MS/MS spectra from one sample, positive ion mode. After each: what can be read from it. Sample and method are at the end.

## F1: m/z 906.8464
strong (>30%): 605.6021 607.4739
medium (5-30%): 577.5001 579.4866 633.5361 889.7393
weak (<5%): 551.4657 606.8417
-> The ion is C57H112NO6+. A better scan would help confirm this. RT = 29.1 min

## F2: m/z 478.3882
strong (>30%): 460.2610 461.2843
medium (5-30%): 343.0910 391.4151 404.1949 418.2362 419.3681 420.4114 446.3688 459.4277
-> Best ion formula, uncertain: C29H52NO4+. Some main peaks are unassigned, so the spectrum may be mixed. RT = 29.3 min

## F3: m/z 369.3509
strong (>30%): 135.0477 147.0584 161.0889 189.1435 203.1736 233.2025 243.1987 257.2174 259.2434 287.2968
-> The ion is C27H45+. A better scan would help confirm this. Some main peaks are unassigned, so the spectrum may be mixed. RT = 29.2 min

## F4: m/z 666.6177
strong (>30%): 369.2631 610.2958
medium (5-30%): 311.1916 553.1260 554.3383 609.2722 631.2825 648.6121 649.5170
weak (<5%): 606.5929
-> Best ion formula, uncertain: C45H80NO2+. A better scan would help confirm this. RT = 29.3 min

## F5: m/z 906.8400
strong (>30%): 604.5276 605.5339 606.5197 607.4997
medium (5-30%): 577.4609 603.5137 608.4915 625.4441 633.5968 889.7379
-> Best ion formula, uncertain: C57H110NO6+. What was isolated is the M+2 isotope of that ion. RT = 28.8 min

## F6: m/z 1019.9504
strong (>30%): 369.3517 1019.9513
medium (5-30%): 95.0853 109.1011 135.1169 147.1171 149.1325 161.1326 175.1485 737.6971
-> Likely formula C72H122O2 ([M+H]+, ion C72H123O2+). A better scan would help confirm this. RT = 29.0 min.
Annotated peaks: m/z 95.0853 C7H11+; m/z 109.1011 C8H13+; m/z 135.1169 C10H15+; m/z 147.1171 C11H15+; m/z 149.1325 C11H17+; m/z 161.1326 C12H17+; m/z 175.1485 C13H19+; m/z 369.3517 C27H45+; m/z 737.6971 C54H89+; m/z 1019.9513 precursor
Candidates for C72H122O2 [M+H]+, with the chance of each: CC(C)CCCC(C)C1CCC2C3CC=C4CC(CCCCCCCCC=CCCCCCCCC(=O)OC5CCC6(C)C(=CCC7C6CCC6(C)C(C(C)CCCC(C)C)CCC76)C5)CCC4(C)C3CCC12C (0.25); not listed (0.75)

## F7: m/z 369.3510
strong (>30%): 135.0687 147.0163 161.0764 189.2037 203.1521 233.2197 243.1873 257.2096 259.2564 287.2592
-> The ion is C27H45+. A better scan would help confirm this. Some main peaks are unassigned, so the spectrum may be mixed. RT = 28.9 min

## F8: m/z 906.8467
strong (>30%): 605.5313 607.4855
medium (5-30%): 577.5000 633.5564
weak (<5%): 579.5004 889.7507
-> Best ion formula, uncertain: C57H112NO6+. A better scan would help confirm this. Some main peaks are unassigned, so the spectrum may be mixed. RT = 29.3 min

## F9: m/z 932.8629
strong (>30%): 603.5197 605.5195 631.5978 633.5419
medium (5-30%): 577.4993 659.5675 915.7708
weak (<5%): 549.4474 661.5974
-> Best ion formula, uncertain: C59H114NO6+. RT = 29.2 min

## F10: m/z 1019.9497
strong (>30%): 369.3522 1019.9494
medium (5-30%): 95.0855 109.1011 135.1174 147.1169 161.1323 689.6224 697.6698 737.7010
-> Likely formula C72H122O2 ([M+H]+, ion C72H123O2+). A better scan would help confirm this. RT = 29.2 min.
Annotated peaks: m/z 95.0855 C7H11+; m/z 109.1011 C8H13+; m/z 135.1174 C10H15+; m/z 147.1169 C11H15+; m/z 161.1323 C12H17+; m/z 369.3522 C27H45+; m/z 689.6224 C48H81O2+; m/z 1019.9494 precursor
Candidates for C72H122O2 [M+H]+, with the chance of each: CC(C)CCCC(C)C1CCC2C3CC=C4CC(CCCCCCCCC=CCCCCCCCC(=O)OC5CCC6(C)C(=CCC7C6CCC6(C)C(C(C)CCCC(C)C)CCC76)C5)CCC4(C)C3CCC12C (0.25); not listed (0.75)

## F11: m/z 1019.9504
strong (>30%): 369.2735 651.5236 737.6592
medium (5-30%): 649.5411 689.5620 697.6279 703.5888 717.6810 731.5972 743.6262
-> Best ion formula, uncertain: C72H123O2+. A better scan would help confirm this. Some main peaks are unassigned, so the spectrum may be mixed. RT = 29.0 min

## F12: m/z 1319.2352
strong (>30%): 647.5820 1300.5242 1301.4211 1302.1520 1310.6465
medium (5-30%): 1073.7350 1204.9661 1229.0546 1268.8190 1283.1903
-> The ion is C90H160NO4+. Another ion of the same compound would help confirm this. Some main peaks are unassigned, so the spectrum may be mixed. RT = 29.0 min

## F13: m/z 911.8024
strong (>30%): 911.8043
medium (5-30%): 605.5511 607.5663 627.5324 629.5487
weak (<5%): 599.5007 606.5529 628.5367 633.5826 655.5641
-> Likely formula C57H108O6 ([M+Na]+, ion C57H108NaO6+). Class: Glycerolipids. RT = 29.2 min.
Annotated peaks: m/z 599.5007 C37H68NaO4+; m/z 605.5511 C39H73O4+; m/z 627.5324 C39H72NaO4+; m/z 633.5826 C41H77O4+; m/z 655.5641 C41H76NaO4+; m/z 911.8043 precursor

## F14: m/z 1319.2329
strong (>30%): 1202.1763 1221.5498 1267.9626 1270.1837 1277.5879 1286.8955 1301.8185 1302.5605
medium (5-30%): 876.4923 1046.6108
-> The ion is C90H160NO4+. Another ion of the same compound would help confirm this. Some main peaks are unassigned, so the spectrum may be mixed. RT = 29.0 min

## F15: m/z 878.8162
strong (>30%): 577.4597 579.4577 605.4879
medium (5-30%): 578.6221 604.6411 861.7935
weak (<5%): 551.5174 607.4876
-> Best ion formula, uncertain: C55H108NO6+. Some main peaks are unassigned, so the spectrum may be mixed. RT = 28.8 min

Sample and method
Mass spectrometer: LTQ Velos ETD
Study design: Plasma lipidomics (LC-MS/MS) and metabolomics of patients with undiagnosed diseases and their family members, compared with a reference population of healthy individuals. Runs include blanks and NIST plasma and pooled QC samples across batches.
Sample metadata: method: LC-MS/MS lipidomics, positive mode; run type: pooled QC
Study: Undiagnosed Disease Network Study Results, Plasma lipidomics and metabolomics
